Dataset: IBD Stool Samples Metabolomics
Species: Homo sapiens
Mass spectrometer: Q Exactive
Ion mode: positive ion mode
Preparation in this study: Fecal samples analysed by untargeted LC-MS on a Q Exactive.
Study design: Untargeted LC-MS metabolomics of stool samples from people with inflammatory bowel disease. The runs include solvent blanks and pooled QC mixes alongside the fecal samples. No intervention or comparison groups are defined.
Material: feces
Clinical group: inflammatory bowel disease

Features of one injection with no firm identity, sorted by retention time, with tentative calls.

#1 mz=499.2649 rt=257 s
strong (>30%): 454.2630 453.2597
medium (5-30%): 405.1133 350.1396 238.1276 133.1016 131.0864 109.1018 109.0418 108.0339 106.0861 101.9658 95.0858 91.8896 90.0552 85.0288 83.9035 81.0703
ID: Losses from the precursor: CH2O2 to 453.2597. Fragments with one fitting formula: 133.1016 C10H13+, 109.1018 C8H13+, 106.0861 C4H12NO2+, 95.0858 C7H11+, 90.0552 C3H8NO2+, 85.0288 C4H5O2+, 81.0703 C6H9+. No confident formula. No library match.

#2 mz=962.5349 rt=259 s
strong (>30%): 357.2792 [C24H37O2+]
medium (5-30%): 392.3162 [C24H42NO3+] 358.2827 339.2685 [C24H35O+]
weak (<5%): 393.3203 321.2581 [C24H33+] 275.2005 243.2115 229.1952 215.1799 195.1386 [C12H19O2+] 189.1645 [C14H21+] 181.1225 175.1484 149.1329 147.1173 135.1170 [C10H15+] 81.0702
ID: Likely CC(CCC(=O)O)C1CCC2C3CCC4CC(OS(=O)(=O)O)CCC4(C)C3CC(O)C12C or a close isomer (C24H40O7S, [2M+NH4]+). Likely class: Steroids and steroid derivatives. This ion alone may not settle the call.

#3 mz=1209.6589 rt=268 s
strong (>30%): 325.1524 313.1527 [C14H17N8O+] 202.0846 [C8H8N7+]
medium (5-30%): 615.3167 430.7019 326.1563 315.1685 [C14H19N8O+] 314.1567 203.0884 148.0741 146.0583
weak (<5%): 1196.8278 1122.0234 524.3430 256.7547 147.0668 127.8778 53.0081
ID: Ion formula probably C68H89N8O12+. This ion alone may not settle the call.

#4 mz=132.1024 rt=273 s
strong (>30%): 86.0966 [C5H12N+]
medium (5-30%): 132.1024 [C6H14NO2+ (precursor)] 115.1233 97.0098 88.0760 [C4H10NO+] 88.0045 87.0999 72.0812 [C4H10N+]
weak (<5%): 114.0918 105.0701 97.0287 91.8892 89.0021 88.0237 88.0215 87.0442 [C4H7O2+] 69.0702 [C5H9+]
ID: [M+H]+ of C6H13NO2; a weak lead is Leucine, CC(C)CC(N)C(=O)O or something close to it. Likely class: Carboxylic acids and derivatives.
Ranked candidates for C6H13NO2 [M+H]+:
- 0.68 Leucine, CC(C)CC(N)C(=O)O
- 0.05 Isoleucine, CCC(C)C(N)C(=O)O
- 0.27 not listed

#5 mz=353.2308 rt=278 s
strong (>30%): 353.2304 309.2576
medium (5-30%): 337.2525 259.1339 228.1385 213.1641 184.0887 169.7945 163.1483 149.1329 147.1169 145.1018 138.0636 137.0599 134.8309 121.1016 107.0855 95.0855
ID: Ion formula probably C18H34NaO5+. A better scan would help confirm this.

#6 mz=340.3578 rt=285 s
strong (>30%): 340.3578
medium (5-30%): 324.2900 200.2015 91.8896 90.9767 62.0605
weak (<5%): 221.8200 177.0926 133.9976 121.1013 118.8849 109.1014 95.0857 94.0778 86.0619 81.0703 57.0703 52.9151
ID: Ion formula probably C22H46NO+. A better scan would help confirm this.

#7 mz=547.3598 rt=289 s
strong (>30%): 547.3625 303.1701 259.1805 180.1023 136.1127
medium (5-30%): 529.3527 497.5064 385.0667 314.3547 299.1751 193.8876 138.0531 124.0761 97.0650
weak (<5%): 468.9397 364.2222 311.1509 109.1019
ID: Fragments with one fitting formula: 136.1127 C9H14N+, 124.0761 C7H10NO+, 97.0650 C6H9O+. No confident formula. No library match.

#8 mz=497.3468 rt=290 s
strong (>30%): 161.1329 [C12H17+] 133.1016 [C10H13+] 131.0859 [C10H11+] 121.1015 [C9H13+] 111.0443 [C6H7O2+] 109.1015 [C8H13+] 107.0859 [C8H11+] 99.0806 [C6H11O+] 95.0857 [C7H11+] 93.0701 [C7H9+] 85.0650 [C5H9O+] 81.0701 [C6H9+] 69.0703 [C5H9+] 67.0546 [C5H7+]
medium (5-30%): 145.1015 [C11H13+] 135.1174 [C10H15+] 119.0859 [C9H11+] 101.0599 [C5H9O2+]
ID: Ion formula probably C28H49O7+. A better scan would help confirm this.

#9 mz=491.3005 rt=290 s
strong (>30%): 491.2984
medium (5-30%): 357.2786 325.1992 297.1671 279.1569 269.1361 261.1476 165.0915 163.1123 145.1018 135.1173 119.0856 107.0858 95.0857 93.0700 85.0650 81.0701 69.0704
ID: Fragments with one fitting formula: 165.0915 C10H13O2+, 163.1123 C11H15O+, 145.1018 C11H13+, 135.1173 C10H15+, 119.0856 C9H11+, 107.0858 C8H11+, 95.0857 C7H11+, 93.0700 C7H9+, 85.0650 C5H9O+, 81.0701 C6H9+, 69.0704 C5H9+. No confident formula. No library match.

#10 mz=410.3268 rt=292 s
strong (>30%): 357.2793 [C24H37O2+] 81.0701 [C6H9+]
medium (5-30%): 358.2825 275.2009 257.2267 215.1798 [C16H23+] 203.1802 [C15H23+] 175.1487 [C13H19+] 161.1329 [C12H17+] 149.1329 [C11H17+] 147.1173 [C11H15+] 135.1173 [C10H15+] 133.1016 [C10H13+] 109.1015 [C8H13+] 107.0857 [C8H11+] 95.0857 [C7H11+] 93.0700 [C7H9+] 69.0703 [C5H9+]
ID: Likely Deoxycholic acid, CC(CCC(=O)O)C1CCC2C3CCC4CC(O)CCC4(C)C3CC(O)C12C or a close isomer (C24H40O4, [M+NH4]+). Likely class: Steroids and steroid derivatives.
Ranked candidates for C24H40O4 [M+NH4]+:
- 0.40 Deoxycholic acid, CC(CCC(=O)O)C1CCC2C3CCC4CC(O)CCC4(C)C3CC(O)C12C
- 0.08 Hyodeoxycholic acid, CC(CCC(=O)O)C1CCC2C3CC(O)C4CC(O)CCC4(C)C3CCC12C
- 0.08 ChenoDeoxyCholic acid, CC(CCC(=O)O)C1CCC2C3C(O)CC4CC(O)CCC4(C)C3CCC12C
- 0.04 CC(CCC(=O)O)C1CCC2C3CCC4CC(O)CCC4(C)C3C(O)CC12C
- 0.04 11beta,12beta-Dihydroxy-5beta-cholan-24-oic Acid, CC(CCC(=O)O)C1CCC2C3CCC4CCCCC4(C)C3C(O)C(O)C12C
- 0.36 not listed

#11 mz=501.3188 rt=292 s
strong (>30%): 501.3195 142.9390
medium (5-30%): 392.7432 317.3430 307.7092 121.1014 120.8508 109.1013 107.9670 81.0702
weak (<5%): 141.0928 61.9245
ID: Ion formula probably C28H46NaO6+. This ion alone may not settle the call. Some main peaks are unassigned, so the spectrum may be mixed.

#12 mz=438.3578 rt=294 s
strong (>30%): 369.2793 299.2588 [C18H35O3+] 133.1018 [C10H13+] 81.0701 [C6H9+] 69.0703 [C5H9+]
medium (5-30%): 387.2906 306.2797 [C20H36NO+] 151.1120 [C10H15O+] 135.1173 [C10H15+] 123.1172 [C9H15+] 121.1015 [C9H13+] 109.1014 [C8H13+] 107.0858 [C8H11+] 105.0702 [C8H9+] 95.0857 [C7H11+] 93.0701 [C7H9+] 91.8884 57.0705 [C4H9+]
ID: Ion formula probably C26H48NO4+. A better scan would help confirm this.

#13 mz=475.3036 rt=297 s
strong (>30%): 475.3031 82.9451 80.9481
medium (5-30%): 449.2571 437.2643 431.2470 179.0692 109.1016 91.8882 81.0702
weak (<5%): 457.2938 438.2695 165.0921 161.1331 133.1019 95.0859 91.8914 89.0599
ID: Ion formula probably C26H44NaO6+. This ion alone may not settle the call. Some main peaks are unassigned, so the spectrum may be mixed.

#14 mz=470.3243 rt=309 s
strong (>30%): 85.0286 [C4H5O2+]
medium (5-30%): 470.3272 [C27H45NNaO4+ (precursor)] 223.1698 [C14H23O2+] 135.1173 [C10H15+] 133.1016 [C10H13+] 131.0860 [C10H11+] 119.0859 [C9H11+] 107.0858 [C8H11+] 105.0701 [C8H9+] 95.0856 [C7H11+] 93.0701 [C7H9+] 91.8896 91.0544 [C7H7+] 81.0701 [C6H9+] 79.0545 [C6H7+] 69.0703 [C5H9+] 67.0546 [C5H7+] 60.0812 [C3H10N+]
ID: Ion formula probably C27H45NNaO4+. This ion alone may not settle the call.

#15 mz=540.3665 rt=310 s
strong (>30%): 182.0816 [C9H12NO3+] 166.0866 [C9H12NO2+] 136.0764 [C8H10NO+] 120.0811 [C8H10N+]
medium (5-30%): 504.3480 [C33H46NO3+] 339.2687 [C24H35O+] 321.2580 [C24H33+] 215.1803 [C16H23+] 201.1645 [C15H21+] 165.0550 [C9H9O3+] 147.1172 [C11H15+] 135.1174 [C10H15+] 133.1016 [C10H13+] 121.1015 [C9H13+] 107.0858 [C8H11+] 95.0856 [C7H11+] 93.0700 [C7H9+] 81.0701 [C6H9+]
ID: [M+H]+ of C33H49NO5; a weak lead is tyrosinolithocholic acid, CC(CCC(=O)NC(Cc1ccc(O)cc1)C(=O)O)C1CCC2C3CCC4CC(O)CCC4(C)C3CCC12C or something close to it. Likely class: Steroids and steroid derivatives.
Ranked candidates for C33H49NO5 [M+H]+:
- 0.32 tyrosinolithocholic acid, CC(CCC(=O)NC(Cc1ccc(O)cc1)C(=O)O)C1CCC2C3CCC4CC(O)CCC4(C)C3CCC12C
- 0.04 CC(CCC(=O)NC(Cc1ccc(O)cc1)C(=O)O)C1CCC2C3C(O)CC4CCCCC4(C)C3CCC12C (in silico)
- 0.64 not listed

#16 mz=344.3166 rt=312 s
strong (>30%): 326.3052 [C20H40NO2+] 62.0605 [C2H8NO+]
medium (5-30%): 327.3091 243.7313 197.2228 193.8735 161.0050 133.0864 122.9579 121.1014 [C9H13+] 95.0857 [C7H11+] 91.8887 90.9767 89.0598 83.0415 81.0701 [C6H9+] 67.0869 60.9462
ID: [M+H]+ of C20H41NO3; a weak lead is 12-hydroxy-N-(2-hydroxyethyl)octadecanamide, CCCCCCC(O)CCCCCCCCCCC(=O)NCCO or something close to it. Likely class: Organonitrogen compounds.
Ranked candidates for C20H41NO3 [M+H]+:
- 0.52 12-hydroxy-N-(2-hydroxyethyl)octadecanamide, CCCCCCC(O)CCCCCCCCCCC(=O)NCCO
- 0.07 10-hydroxy-N-(2-hydroxyethyl)octadecanamide, CCCCCCCCC(O)CCCCCCCCC(=O)NCCO
- 0.04 7-hydroxy-N-(2-hydroxyethyl)octadecanamide, CCCCCCCCCCCC(O)CCCCCC(=O)NCCO
- 0.37 not listed

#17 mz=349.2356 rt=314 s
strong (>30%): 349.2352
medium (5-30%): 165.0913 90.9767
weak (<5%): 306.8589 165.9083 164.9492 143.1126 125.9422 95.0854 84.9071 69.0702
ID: Composition C19H34NaO4+; not identified further. This ion alone may not settle the call.

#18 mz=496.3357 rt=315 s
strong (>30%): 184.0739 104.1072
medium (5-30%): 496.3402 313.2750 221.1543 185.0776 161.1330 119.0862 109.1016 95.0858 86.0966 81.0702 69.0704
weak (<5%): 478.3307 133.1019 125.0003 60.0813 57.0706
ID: Fragments with one fitting formula: 161.1330 C12H17+, 119.0862 C9H11+, 109.1016 C8H13+, 104.1072 C5H14NO+, 95.0858 C7H11+, 86.0966 C5H12N+, 81.0702 C6H9+, 69.0704 C5H9+. No confident formula. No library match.

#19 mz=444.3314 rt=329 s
strong (>30%): 165.0914 [C10H13O2+] 89.0599
medium (5-30%): 373.2740 [C24H37O3+] 315.1802 [C16H27O6+] 166.0948 147.0806 [C10H11O+] 133.0864 123.1172 [C9H15+] 121.0651 [C8H9O+] 109.1015 [C8H13+] 107.0858 [C8H11+] 101.0599 [C5H9O2+] 95.0857 [C7H11+] 91.8890 90.9767 81.0702 [C6H9+] 69.0703 [C5H9+] 57.0704 [C4H9+]
ID: Tentatively CC(C)(C)CC(C)(C)c1ccc(OCCOCCOCCOCCOCCO)cc1 (C24H42O6, [M+NH4]+). A better scan would help confirm this.
Ranked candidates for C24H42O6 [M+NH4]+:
- 0.64 CC(C)(C)CC(C)(C)c1ccc(OCCOCCOCCOCCOCCO)cc1
- 0.36 not listed

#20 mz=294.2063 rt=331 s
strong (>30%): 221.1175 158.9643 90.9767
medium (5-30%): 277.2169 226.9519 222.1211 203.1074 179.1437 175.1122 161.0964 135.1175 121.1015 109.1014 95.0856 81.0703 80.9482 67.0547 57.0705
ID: Likely formula C17H24O3 ([M+NH4]+, ion C17H28NO3+). Some main peaks are unassigned, so the spectrum may be mixed.

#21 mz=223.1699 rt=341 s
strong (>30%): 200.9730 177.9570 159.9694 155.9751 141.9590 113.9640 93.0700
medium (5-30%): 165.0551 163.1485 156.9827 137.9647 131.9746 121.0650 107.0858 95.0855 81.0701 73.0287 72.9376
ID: Likely formula C14H22O2 ([M+H]+, ion C14H23O2+). Some main peaks are unassigned, so the spectrum may be mixed.

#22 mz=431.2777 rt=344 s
strong (>30%): 431.2776 [C24H40NaO5+ (precursor)] 151.0757 [C9H11O2+] 119.0859 [C9H11+]
medium (5-30%): 419.3031 311.2935 191.1069 [C12H15O2+] 150.0588 135.0808 [C9H11O+] 133.0862 129.0546 [C6H9O3+] 120.0893 109.1015 [C8H13+] 95.0856 [C7H11+] 91.8903 91.8878 89.0598 83.0491 [C5H7O+] 69.0704 [C5H9+]
ID: Likely cholic acid, CC(CCC(=O)O)C1CCC2C3C(O)CC4CC(O)CCC4(C)C3CC(O)C12C or a close isomer (C24H40O5, [M+Na]+). Likely class: Steroids and steroid derivatives. This ion alone may not settle the call.

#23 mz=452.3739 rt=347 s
strong (>30%): 400.3301 399.3262 [C27H43O2+]
medium (5-30%): 381.3169 [C27H41O+] 215.1799 [C16H23+] 203.1797 [C15H23+] 175.1485 [C13H19+] 163.1488 [C12H19+] 149.1327 [C11H17+] 147.1172 [C11H15+] 135.1174 [C10H15+] 121.1014 [C9H13+] 109.1015 [C8H13+] 107.0857 [C8H11+] 105.0700 [C8H9+] 95.0856 [C7H11+] 93.0702 [C7H9+] 91.8897 81.0701 [C6H9+]
ID: Likely formula C27H46O4 ([M+NH4]+, ion C27H50NO4+). Likely class: Steroids and steroid derivatives.
Ranked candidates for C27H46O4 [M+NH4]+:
- 0.29 3beta,7beta-Dihydroxy-5beta-cholestan-26-oic acid, CC(CCCC(C)C1CCC2C3C(O)CC4CC(O)CCC4(C)C3CCC12C)C(=O)O
- 0.10 3beta,12alpha-Dihydroxy-5beta-cholestan-26-oic acid, CC(CCCC(C)C1CCC2C3CCC4CC(O)CCC4(C)C3CC(O)C12C)C(=O)O
- 0.61 not listed

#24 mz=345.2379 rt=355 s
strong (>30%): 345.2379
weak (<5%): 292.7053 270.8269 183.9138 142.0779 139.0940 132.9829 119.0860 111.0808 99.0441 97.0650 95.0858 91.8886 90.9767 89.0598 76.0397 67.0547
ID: Fragments with one fitting formula: 119.0860 C9H11+, 111.0808 C7H11O+, 99.0441 C5H7O2+, 97.0650 C6H9O+, 95.0858 C7H11+, 89.0598 C4H9O2+, 76.0397 C2H6NO2+, 67.0547 C5H7+. No confident formula. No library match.

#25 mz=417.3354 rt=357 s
strong (>30%): 201.1127 165.0913 [C10H13O2+] 137.0602 [C8H9O2+]
medium (5-30%): 417.3373 [C27H45O3+ (precursor)] 207.1019 [C12H15O3+] 205.1227 [C13H17O2+] 183.1022 [C10H15O3+] 177.0915 [C11H13O2+] 147.0658 138.0636 129.0549 [C6H9O3+] 119.0859 [C9H11+] 111.0443 [C6H7O2+] 109.1013 [C8H13+] 101.0599 [C5H9O2+] 95.0857 [C7H11+] 81.0701 [C6H9+] 71.0859 [C5H11+]
ID: Ion formula probably C27H45O3+.
